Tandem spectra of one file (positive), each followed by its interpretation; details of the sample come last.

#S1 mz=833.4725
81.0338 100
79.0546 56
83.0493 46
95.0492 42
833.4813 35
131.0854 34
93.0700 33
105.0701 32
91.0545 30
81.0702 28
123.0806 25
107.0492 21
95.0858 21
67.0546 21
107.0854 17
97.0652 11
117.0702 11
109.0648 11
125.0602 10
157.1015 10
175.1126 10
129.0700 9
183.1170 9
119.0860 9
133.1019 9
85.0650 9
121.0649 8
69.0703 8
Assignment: Tentatively OCCOCCOCCOCCOCCOCCOCCOCCOCCOCCOCCOCCOCCOCCOCCOCCOCCOCCO (C36H74O19, [M+Na]+). Likely class: Organooxygen compounds. Another ion of the same compound would help confirm this. RT = 3.3 min

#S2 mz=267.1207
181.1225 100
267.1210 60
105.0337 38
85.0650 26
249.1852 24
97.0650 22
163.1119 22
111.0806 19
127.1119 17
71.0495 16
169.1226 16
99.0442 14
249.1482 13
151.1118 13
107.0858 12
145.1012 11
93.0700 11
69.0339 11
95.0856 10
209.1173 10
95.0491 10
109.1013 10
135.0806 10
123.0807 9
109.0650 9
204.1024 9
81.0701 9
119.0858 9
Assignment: Tentative composition C12H20NaO5+. This scan alone may not settle the call. RT = 3.4 min

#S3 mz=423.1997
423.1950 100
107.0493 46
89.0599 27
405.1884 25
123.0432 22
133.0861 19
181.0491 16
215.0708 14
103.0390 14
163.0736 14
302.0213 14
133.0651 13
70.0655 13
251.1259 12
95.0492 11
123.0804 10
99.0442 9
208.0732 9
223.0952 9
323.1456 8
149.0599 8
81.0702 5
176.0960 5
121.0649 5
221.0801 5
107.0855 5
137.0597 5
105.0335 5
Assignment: By mass alone: 133.0861 C6H13O3+, 107.0493 C7H7O+, 89.0599 C4H9O2+. RT = 3.4 min

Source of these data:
Organism: Homo sapiens
Acquired on: Q Exactive
Study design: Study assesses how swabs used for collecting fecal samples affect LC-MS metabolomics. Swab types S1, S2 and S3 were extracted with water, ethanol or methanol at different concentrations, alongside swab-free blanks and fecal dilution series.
Material: feces
Swab type: S2
Method: C18 RP-UHPLC Q Exactive positive
Extract: 90% methanol
Title: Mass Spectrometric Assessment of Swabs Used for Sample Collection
Tags: Swab, metabolomics, GNPS, feces
MassIVE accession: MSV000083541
